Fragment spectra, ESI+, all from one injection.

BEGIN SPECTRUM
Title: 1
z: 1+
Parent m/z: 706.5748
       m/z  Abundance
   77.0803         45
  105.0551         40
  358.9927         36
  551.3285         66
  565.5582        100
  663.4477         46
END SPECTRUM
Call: Best ion formula, uncertain: C39H81NO7P+. A better scan would help confirm this. The spectrum may be mixed. It comes off at 1014 s. Collision energy 30.

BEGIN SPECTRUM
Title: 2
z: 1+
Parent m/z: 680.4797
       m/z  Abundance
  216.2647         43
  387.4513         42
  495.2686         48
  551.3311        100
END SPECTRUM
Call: Best ion formula, uncertain: C42H67NO4P+. A better scan would help confirm this. It comes off at 1014 s. Collision energy 30.

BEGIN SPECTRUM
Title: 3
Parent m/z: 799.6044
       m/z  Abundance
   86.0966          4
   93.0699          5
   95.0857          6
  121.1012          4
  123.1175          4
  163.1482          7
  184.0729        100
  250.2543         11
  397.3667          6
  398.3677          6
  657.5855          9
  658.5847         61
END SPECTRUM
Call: Composition C45H85NO8P+; not identified further. Class: Glycerophospholipids. What was isolated is the M+1 isotope of that ion. It comes off at 1014 s. Collision energy 30.

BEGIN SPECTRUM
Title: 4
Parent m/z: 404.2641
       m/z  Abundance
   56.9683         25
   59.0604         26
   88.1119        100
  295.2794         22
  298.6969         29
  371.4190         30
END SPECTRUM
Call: Best ion formula, uncertain: C20H38NO7+. A better scan would help confirm this. Much of the strong signal is not assigned to this ion. The spectrum may be mixed. It comes off at 1014 s. Collision energy 30.

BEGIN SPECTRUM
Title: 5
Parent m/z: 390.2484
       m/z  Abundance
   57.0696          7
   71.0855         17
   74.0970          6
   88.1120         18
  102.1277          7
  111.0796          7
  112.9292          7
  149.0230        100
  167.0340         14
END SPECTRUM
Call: Fragments with one fitting formula: 102.1277 C6H16N+, 88.1120 C5H14N+, 71.0855 C5H11+, 57.0696 C4H9+. It comes off at 1014 s. Collision energy 30.

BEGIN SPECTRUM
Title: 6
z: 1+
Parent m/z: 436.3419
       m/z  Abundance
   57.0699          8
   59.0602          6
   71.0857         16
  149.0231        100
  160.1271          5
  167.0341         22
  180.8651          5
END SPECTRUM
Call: Ion C26H46NO4+, likely [M+NH4]+ of C26H42O4; structure open. It comes off at 1015 s. Collision energy 30.
Chance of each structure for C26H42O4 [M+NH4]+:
  Dinonyl phthalate, CCCCCCCCCOC(=O)c1ccccc1C(=O)OCCCCCCCCC: 0.11
  Octyl decyl phthalate, CCCCCCCCCCOC(=O)c1ccccc1C(=O)OCCCCCCCC: 0.05
  1-O-heptyl 2-O-undecyl benzene-1,2-dicarboxylate, CCCCCCCCCCCOC(=O)c1ccccc1C(=O)OCCCCCCC: 0.04
  bis(2-ethylheptyl) benzene-1,2-dicarboxylate, CCCCCC(CC)COC(=O)c1ccccc1C(=O)OCC(CC)CCCCC: 0.03
  other: 0.77
Annotated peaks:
  m/z 167.0341 C8H7O4+
  m/z 149.0231 C8H5O3+
  m/z 71.0857 C5H11+
  m/z 57.0699 C4H9+

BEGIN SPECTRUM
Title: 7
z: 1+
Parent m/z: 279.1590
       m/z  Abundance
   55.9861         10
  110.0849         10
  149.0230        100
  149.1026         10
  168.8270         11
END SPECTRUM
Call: Best ion formula, uncertain: C16H23O4+. It comes off at 1015 s. Collision energy 30.
Chance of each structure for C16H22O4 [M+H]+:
  Diisobutyl phthalate, CC(C)COC(=O)c1ccccc1C(=O)OCC(C)C: 0.26
  Octyl hydrogen phthalate, CCCCCCCCOC(=O)c1ccccc1C(=O)O: 0.05
  Dibutyl phthalate, CCCCOC(=O)c1ccccc1C(=O)OCCCC: 0.04
  other: 0.65
Annotated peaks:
  m/z 149.0230 C8H5O3+

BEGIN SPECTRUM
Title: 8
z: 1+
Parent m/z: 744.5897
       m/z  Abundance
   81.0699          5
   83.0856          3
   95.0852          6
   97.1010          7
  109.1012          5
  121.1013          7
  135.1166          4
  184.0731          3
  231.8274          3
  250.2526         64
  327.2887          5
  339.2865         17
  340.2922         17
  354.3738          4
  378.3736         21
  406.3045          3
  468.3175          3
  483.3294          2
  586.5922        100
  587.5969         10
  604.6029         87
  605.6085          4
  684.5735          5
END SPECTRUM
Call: Best ion formula, uncertain: C42H83NO7P+. It comes off at 1015 s. Collision energy 30.
Annotated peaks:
  m/z 604.6029 C40H78NO2+
  m/z 586.5922 C40H76NO+
  m/z 327.2887 C20H39O3+
  m/z 250.2526 C17H32N+
  m/z 135.1166 C10H15+
  m/z 121.1013 C9H13+
  m/z 109.1012 C8H13+
  m/z 97.1010 C7H13+
  m/z 95.0852 C7H11+
  m/z 81.0699 C6H9+

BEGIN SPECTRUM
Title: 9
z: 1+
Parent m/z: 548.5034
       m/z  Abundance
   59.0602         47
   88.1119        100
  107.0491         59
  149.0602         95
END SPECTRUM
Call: Composition C35H66NO3+; not identified further. A better scan would help confirm this. The spectrum may be mixed. It comes off at 1015 s. Collision energy 30.
Annotated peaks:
  m/z 149.0602 C9H9O2+
  m/z 107.0491 C7H7O+

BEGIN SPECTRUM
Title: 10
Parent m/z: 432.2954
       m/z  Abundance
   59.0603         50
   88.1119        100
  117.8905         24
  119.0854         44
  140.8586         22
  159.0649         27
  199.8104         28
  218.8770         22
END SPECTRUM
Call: Best ion formula, uncertain: C22H42NO7+. A better scan would help confirm this. The spectrum may be mixed. It comes off at 1016 s. Collision energy 30.
Annotated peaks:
  m/z 159.0649 C7H11O4+
  m/z 119.0854 C9H11+
  m/z 88.1119 C5H14N+

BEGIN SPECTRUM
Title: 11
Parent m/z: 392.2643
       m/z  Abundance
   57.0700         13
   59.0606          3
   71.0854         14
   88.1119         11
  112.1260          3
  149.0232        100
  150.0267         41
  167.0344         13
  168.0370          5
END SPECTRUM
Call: Best ion formula, uncertain: C19H38NO7+. This ion alone may not settle the call. The spectrum may be mixed. It comes off at 1016 s. Collision energy 30.
Annotated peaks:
  m/z 167.0344 C8H7O4+
  m/z 149.0232 C8H5O3+
  m/z 88.1119 C5H14N+
  m/z 71.0854 C5H11+
  m/z 57.0700 C4H9+

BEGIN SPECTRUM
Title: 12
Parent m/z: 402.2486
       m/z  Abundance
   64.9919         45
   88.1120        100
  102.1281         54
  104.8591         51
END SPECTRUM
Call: Best ion formula, uncertain: C20H36NO7+. This ion alone may not settle the call. The spectrum may be mixed. It comes off at 1016 s. Collision energy 30.
Annotated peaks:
  m/z 102.1281 C6H16N+
  m/z 88.1120 C5H14N+

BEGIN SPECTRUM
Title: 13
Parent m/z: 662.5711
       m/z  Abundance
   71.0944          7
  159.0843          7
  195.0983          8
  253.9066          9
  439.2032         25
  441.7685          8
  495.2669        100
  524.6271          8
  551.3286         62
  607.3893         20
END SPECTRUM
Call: Composition C41H76NO5+; not identified further. Much of the strong signal is not assigned to this ion. It comes off at 1016 s. Collision energy 30.

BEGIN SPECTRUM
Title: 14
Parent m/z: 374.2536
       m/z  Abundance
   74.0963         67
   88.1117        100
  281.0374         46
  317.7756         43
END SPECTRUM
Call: Best ion formula, uncertain: C19H36NO6+. A better scan would help confirm this. The spectrum may be mixed. It comes off at 1016 s. Collision energy 30.
Annotated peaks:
  m/z 88.1117 C5H14N+
  m/z 74.0963 C4H12N+

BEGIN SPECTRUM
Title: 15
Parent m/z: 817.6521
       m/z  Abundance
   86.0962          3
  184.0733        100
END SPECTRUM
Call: Lipid PC 38:1 (C46H90NO8P, [M+H]+); chains and positions are not fixed. What was isolated is the M+1 isotope of that ion. The spectrum may be mixed. It comes off at 1017 s. Collision energy 30.

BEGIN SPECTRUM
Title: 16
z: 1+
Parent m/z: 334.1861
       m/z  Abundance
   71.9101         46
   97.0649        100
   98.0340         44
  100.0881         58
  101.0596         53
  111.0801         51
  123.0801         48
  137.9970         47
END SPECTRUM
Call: Composition C15H28NO7+; not identified further. A better scan would help confirm this. It comes off at 1017 s. Collision energy 30.
Annotated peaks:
  m/z 123.0801 C8H11O+
  m/z 111.0801 C7H11O+
  m/z 101.0596 C5H9O2+
  m/z 97.0649 C6H9O+

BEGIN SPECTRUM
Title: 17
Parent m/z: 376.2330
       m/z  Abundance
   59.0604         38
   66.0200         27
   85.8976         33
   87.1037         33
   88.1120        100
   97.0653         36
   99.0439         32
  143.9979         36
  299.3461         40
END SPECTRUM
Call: Best ion formula, uncertain: C18H34NO7+. A better scan would help confirm this. It comes off at 1017 s. Collision energy 30.
Annotated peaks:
  m/z 99.0439 C5H7O2+
  m/z 97.0653 C6H9O+
  m/z 88.1120 C5H14N+

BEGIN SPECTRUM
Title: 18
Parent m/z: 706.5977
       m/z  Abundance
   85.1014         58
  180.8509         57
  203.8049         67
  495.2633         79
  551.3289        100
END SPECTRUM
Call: Best ion formula, uncertain: C43H80NO6+. The call may need more than this one scan. Much of the strong signal is not assigned to this ion. It comes off at 1017 s. Collision energy 30.

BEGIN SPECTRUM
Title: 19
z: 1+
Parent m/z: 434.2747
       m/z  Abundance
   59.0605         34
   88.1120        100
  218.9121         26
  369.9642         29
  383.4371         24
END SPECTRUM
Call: Fragments with one fitting formula: 88.1120 C5H14N+, 59.0605 C2H7N2+. The spectrum may be mixed. It comes off at 1017 s. Collision energy 30.

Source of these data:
Source: Caenorhabditis elegans
MS platform: Thermo Orbitrap ID-X Tribrid
Study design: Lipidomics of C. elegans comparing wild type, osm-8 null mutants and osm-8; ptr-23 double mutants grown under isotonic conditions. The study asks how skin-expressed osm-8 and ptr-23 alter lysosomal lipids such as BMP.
Genotype: wild type
Medium: NGM plates with OP50, 51 mM NaCl
Method: positive mode lipidomics, C18
Time: day 1 adult
Material: whole worms (day 1 adults)
Project: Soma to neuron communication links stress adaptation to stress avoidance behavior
